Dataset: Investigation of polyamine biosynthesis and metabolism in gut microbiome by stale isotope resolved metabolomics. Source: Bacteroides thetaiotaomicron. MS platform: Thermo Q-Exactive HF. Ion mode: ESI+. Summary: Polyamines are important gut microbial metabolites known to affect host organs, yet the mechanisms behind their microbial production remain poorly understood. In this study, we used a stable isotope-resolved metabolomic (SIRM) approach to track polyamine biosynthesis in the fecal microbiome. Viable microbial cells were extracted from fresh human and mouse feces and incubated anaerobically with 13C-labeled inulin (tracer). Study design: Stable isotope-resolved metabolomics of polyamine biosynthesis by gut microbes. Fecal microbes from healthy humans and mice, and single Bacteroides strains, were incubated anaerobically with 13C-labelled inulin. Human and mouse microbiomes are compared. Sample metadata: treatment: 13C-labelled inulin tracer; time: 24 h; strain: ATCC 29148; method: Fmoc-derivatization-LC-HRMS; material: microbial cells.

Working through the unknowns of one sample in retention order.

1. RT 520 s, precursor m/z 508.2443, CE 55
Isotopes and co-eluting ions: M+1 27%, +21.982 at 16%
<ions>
<peak mz="180.089" intensity="10"/>
<peak mz="179.086" intensity="100" ion="C14H11+"/>
<peak mz="178.078" intensity="44" ion="C14H10+•"/>
<peak mz="127.087" intensity="8" ion="C6H11N2O+"/>
<peak mz="116.071" intensity="7" ion="C5H10NO2+"/>
<peak mz="86.097" intensity="6" ion="C5H12N+"/>
<peak mz="70.066" intensity="67" ion="C4H8N+"/>
</ions>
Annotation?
[M+H]+ of C28H33N3O6; a weak lead is CC(C)CC(NC(=O)C1CCCN1C(=O)CNC(=O)OCC1c2ccccc2-c2ccccc21)C(=O)O or something close to it. Class: Polypeptides. Estimated probability 0.52.
Chance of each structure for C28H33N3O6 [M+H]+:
  CC(C)CC(NC(=O)C1CCCN1C(=O)CNC(=O)OCC1c2ccccc2-c2ccccc21)C(=O)O, p=0.18
  CC(C)CC(NC(=O)CNC(=O)OCC1c2ccccc2-c2ccccc21)C(=O)N1CCCC1C(=O)O (in silico), p=0.05
  something else, p=0.77

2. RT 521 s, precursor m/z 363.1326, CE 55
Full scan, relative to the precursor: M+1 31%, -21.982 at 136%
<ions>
<peak mz="180.089" intensity="10"/>
<peak mz="179.086" intensity="100" ion="C14H11+"/>
<peak mz="178.078" intensity="64" ion="C14H10+•"/>
<peak mz="123.056" intensity="6" ion="C6H7N2O+"/>
<peak mz="81.045" intensity="4"/>
</ions>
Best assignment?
Tentative composition C21H19N2O4+. Estimated probability 0.61.
Chance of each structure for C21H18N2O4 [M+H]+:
  Cn1cc(NC(=O)OCC2c3ccccc3-c3ccccc32)cc1C(=O)O, p=0.49
  something else, p=0.51

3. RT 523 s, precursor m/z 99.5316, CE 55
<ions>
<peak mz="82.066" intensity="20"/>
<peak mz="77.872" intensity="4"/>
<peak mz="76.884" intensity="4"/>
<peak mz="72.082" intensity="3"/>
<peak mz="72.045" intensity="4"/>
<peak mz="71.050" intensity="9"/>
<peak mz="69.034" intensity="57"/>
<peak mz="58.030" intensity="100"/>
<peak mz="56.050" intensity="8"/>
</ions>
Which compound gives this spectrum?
Unknown. The spectrum may be mixed.

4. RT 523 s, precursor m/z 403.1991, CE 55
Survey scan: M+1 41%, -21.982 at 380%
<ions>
<peak mz="304.871" intensity="12"/>
<peak mz="283.060" intensity="10"/>
<peak mz="227.081" intensity="10"/>
<peak mz="181.131" intensity="10" ion="C8H18N2NaO+"/>
<peak mz="180.089" intensity="17"/>
<peak mz="180.080" intensity="11"/>
<peak mz="179.086" intensity="81" ion="C14H11+"/>
<peak mz="178.078" intensity="49" ion="C14H10+•"/>
<peak mz="166.073" intensity="29"/>
<peak mz="165.070" intensity="100" ion="C13H9+"/>
<peak mz="139.003" intensity="13"/>
<peak mz="129.019" intensity="57" ion="C6H4NNaO+•"/>
<peak mz="111.008" intensity="9" ion="C5H3O3+"/>
<peak mz="81.071" intensity="11" ion="C6H9+"/>
</ions>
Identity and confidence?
Ion C23H28N2NaO3+, likely [M+Na]+ of C23H28N2O3; structure open. Class: Fluorenes. This ion alone may not settle the call. Estimated probability 0.87.

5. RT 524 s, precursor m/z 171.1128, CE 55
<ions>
<peak mz="148.055" intensity="100"/>
<peak mz="129.102" intensity="44" ion="C6H13N2O+ loss of C2H2O"/>
<peak mz="112.076" intensity="61" ion="C6H10NO+ loss of C2H5NO"/>
<peak mz="98.061" intensity="40" ion="C5H8NO+ loss of C3H7NO"/>
<peak mz="97.008" intensity="15"/>
<peak mz="89.072" intensity="19" ion="C3H9N2O+ loss of C5H6O"/>
<peak mz="86.097" intensity="25" ion="C5H12N+ loss of C3H3NO2"/>
<peak mz="83.086" intensity="12" ion="C6H11+ loss of C2H4N2O2"/>
<peak mz="72.082" intensity="9" ion="C4H10N+ loss of C4H5NO2"/>
<peak mz="72.045" intensity="39" ion="C3H6NO+ loss of C5H9NO"/>
<peak mz="70.066" intensity="10" ion="C4H8N+"/>
<peak mz="69.071" intensity="88" ion="C5H9+"/>
<peak mz="60.045" intensity="9" ion="C2H6NO+"/>
<peak mz="55.055" intensity="17" ion="C4H7+"/>
</ions>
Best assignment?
Ion C8H15N2O2+, likely [M+H]+ of C8H14N2O2; structure open. Estimated probability 0.85.

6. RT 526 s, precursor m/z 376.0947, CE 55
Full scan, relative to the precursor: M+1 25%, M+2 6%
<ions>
<peak mz="304.880" intensity="8"/>
<peak mz="291.054" intensity="24"/>
<peak mz="274.048" intensity="8"/>
<peak mz="273.044" intensity="100"/>
<peak mz="271.028" intensity="15"/>
<peak mz="259.064" intensity="32" ion="C17H9NO2+•"/>
<peak mz="255.033" intensity="43"/>
<peak mz="242.057" intensity="8"/>
<peak mz="241.054" intensity="91"/>
<peak mz="223.043" intensity="26"/>
<peak mz="179.086" intensity="14" ion="C14H11+"/>
<peak mz="178.078" intensity="8"/>
<peak mz="102.092" intensity="20" ion="C5H12NO+"/>
<peak mz="81.071" intensity="7" ion="C6H9+"/>
</ions>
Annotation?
Ion C20H19KNO4+, likely [M+K]+ of C20H19NO4; structure open. Class: Fluorenes. This ion alone may not settle the call. Estimated probability 0.92.

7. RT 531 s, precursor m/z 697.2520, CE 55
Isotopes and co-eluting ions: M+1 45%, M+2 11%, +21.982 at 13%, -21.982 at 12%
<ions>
<peak mz="308.113" intensity="14" ion="C15H18NO6+"/>
<peak mz="306.134" intensity="7" ion="C16H20NO5+"/>
<peak mz="277.037" intensity="7"/>
<peak mz="273.044" intensity="6"/>
<peak mz="245.047" intensity="6"/>
<peak mz="241.054" intensity="7"/>
<peak mz="180.089" intensity="14"/>
<peak mz="179.086" intensity="100" ion="C14H11+"/>
<peak mz="178.078" intensity="54" ion="C14H10+•"/>
<peak mz="156.051" intensity="9" ion="C3H10NO6+"/>
<peak mz="146.066" intensity="17"/>
<peak mz="143.043" intensity="8" ion="C3H8N2NaO3+"/>
<peak mz="128.056" intensity="35"/>
<peak mz="70.066" intensity="29" ion="C4H8N+"/>
</ions>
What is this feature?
Tentative composition C40H38N2NaO8+. Estimated probability 0.78.
Chance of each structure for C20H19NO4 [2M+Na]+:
  Fmoc-Pro-OH, O=C(O)C1CCCN1C(=O)OCC1c2ccccc2-c2ccccc21, p=0.30
  2-(9H-fluoren-9-ylmethoxycarbonylamino)pent-4-enoic acid, C=CCC(NC(=O)OCC1c2ccccc2-c2ccccc21)C(=O)O, p=0.06
  C=CCN(CC(=O)O)C(=O)OCC1c2ccccc2-c2ccccc21, p=0.04
  something else, p=0.60

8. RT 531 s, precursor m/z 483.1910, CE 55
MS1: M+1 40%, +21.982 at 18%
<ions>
<peak mz="304.879" intensity="3"/>
<peak mz="180.089" intensity="8"/>
<peak mz="179.086" intensity="100" ion="C14H11+"/>
<peak mz="178.078" intensity="53" ion="C14H10+•"/>
<peak mz="136.076" intensity="9" ion="C8H10NO+"/>
<peak mz="107.050" intensity="6" ion="C7H7O+"/>
<peak mz="70.066" intensity="9" ion="C4H8N+"/>
</ions>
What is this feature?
Ion C29H27N2O5+, likely [M+H]+ of C29H26N2O5; structure open. Estimated probability 0.79.
Chance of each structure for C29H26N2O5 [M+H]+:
  O=C1C(Cc2ccc(O)cc2)N(C(=O)OCC2c3ccccc3-c3ccccc32)C(=O)C2CCCN12 (in silico), p=0.19
  something else, p=0.81

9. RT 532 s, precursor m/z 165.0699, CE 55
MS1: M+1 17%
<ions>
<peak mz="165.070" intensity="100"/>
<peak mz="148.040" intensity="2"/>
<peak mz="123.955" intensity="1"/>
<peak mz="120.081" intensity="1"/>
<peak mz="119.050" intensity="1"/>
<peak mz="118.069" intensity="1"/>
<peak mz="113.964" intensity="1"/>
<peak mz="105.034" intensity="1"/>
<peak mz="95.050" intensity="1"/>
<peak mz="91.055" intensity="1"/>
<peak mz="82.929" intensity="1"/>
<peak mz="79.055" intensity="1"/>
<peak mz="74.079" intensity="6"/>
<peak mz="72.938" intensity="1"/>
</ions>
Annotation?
Small ions: 91.055 C7H7+. Possible markers: 91.055 (benzyl or tropylium).

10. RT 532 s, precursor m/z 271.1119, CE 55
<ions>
<peak mz="271.112" intensity="11" ion="C20H15O+ (precursor)"/>
<peak mz="253.102" intensity="28" ion="C20H13+ loss of H2O"/>
<peak mz="252.094" intensity="37" ion="C20H12+•"/>
<peak mz="243.117" intensity="10"/>
<peak mz="229.100" intensity="11"/>
<peak mz="228.094" intensity="100" ion="C18H12+•"/>
<peak mz="215.086" intensity="16" ion="C17H11+ loss of C3H4O"/>
<peak mz="205.065" intensity="63" ion="C15H9O+ loss of C5H6"/>
<peak mz="202.078" intensity="9"/>
<peak mz="178.078" intensity="19" ion="C14H10+•"/>
<peak mz="177.070" intensity="50" ion="C14H9+ loss of C6H6O"/>
<peak mz="148.055" intensity="16"/>
<peak mz="130.065" intensity="24"/>
<peak mz="55.019" intensity="9" ion="C3H3O+"/>
</ions>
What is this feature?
Tentative composition C20H15O+. Estimated probability 0.63.

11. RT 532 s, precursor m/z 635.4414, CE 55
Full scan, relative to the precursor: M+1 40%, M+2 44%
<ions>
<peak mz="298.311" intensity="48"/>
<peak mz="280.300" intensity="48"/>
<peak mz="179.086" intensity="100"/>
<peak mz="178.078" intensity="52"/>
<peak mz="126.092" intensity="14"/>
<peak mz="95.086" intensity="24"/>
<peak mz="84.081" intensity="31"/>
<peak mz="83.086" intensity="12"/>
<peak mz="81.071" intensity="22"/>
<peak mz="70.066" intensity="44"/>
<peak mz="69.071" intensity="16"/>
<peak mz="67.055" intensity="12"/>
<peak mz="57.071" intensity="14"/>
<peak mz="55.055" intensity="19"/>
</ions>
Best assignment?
Small ions: 126.092 C7H12NO+, 95.086 C7H11+, 84.081 C5H10N+, 83.086 C6H11+, 81.071 C6H9+, 69.071 C5H9+. Possible markers: 84.081 (lysine or pipecolate immonium). Formula candidates: C39H59N2O5+, score 0.21.

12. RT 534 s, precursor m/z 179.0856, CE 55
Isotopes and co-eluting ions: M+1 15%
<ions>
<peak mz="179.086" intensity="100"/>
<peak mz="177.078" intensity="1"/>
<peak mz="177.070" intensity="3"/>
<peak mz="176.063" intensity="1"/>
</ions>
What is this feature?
The ion is C14H11+.

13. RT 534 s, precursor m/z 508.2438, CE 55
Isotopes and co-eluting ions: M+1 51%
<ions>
<peak mz="180.089" intensity="11"/>
<peak mz="179.086" intensity="100" ion="C14H11+"/>
<peak mz="178.078" intensity="54" ion="C14H10+•"/>
<peak mz="166.073" intensity="5"/>
<peak mz="165.070" intensity="4" ion="C13H9+"/>
<peak mz="127.087" intensity="4" ion="C6H11N2O+"/>
<peak mz="70.066" intensity="43" ion="C4H8N+"/>
</ions>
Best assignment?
[M+H]+ of C28H33N3O6; a weak lead is CC(C)CC(NC(=O)C1CCCN1C(=O)CNC(=O)OCC1c2ccccc2-c2ccccc21)C(=O)O or something close to it. Class: Polypeptides. Estimated probability 0.52.
Chance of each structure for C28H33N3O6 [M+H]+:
  CC(C)CC(NC(=O)C1CCCN1C(=O)CNC(=O)OCC1c2ccccc2-c2ccccc21)C(=O)O, p=0.18
  CC(C)CC(NC(=O)CNC(=O)OCC1c2ccccc2-c2ccccc21)C(=O)N1CCCC1C(=O)O (in silico), p=0.05
  something else, p=0.77

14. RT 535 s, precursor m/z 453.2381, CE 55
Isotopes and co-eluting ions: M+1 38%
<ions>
<peak mz="304.876" intensity="4"/>
<peak mz="202.131" intensity="5"/>
<peak mz="180.089" intensity="7"/>
<peak mz="179.086" intensity="100" ion="C14H11+"/>
<peak mz="178.078" intensity="48" ion="C14H10+•"/>
<peak mz="173.092" intensity="4"/>
<peak mz="130.087" intensity="9" ion="C6H12NO2+"/>
<peak mz="129.102" intensity="5" ion="C6H13N2O+"/>
<peak mz="127.087" intensity="10" ion="C6H11N2O+"/>
<peak mz="84.081" intensity="43" ion="C5H10N+"/>
<peak mz="57.071" intensity="5" ion="C4H9+"/>
</ions>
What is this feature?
[M+H]+ of C26H32N2O5; a weak lead is CC(C)(C)C(=O)NCCCCC(NC(=O)OCC1c2ccccc2-c2ccccc21)C(=O)O or something close to it. Class: Fluorenes. Estimated probability 0.50.

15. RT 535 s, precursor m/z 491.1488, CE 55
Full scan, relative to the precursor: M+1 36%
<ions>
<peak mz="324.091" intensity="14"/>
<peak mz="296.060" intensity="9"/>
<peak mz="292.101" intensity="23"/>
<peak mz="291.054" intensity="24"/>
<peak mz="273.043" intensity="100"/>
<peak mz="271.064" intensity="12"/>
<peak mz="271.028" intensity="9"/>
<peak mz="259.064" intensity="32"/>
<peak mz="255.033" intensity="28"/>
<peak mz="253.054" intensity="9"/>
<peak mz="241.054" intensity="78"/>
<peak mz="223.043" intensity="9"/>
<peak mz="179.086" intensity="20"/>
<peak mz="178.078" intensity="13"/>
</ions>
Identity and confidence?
Formula candidates: C23H27N2O8S+, score 0.21.
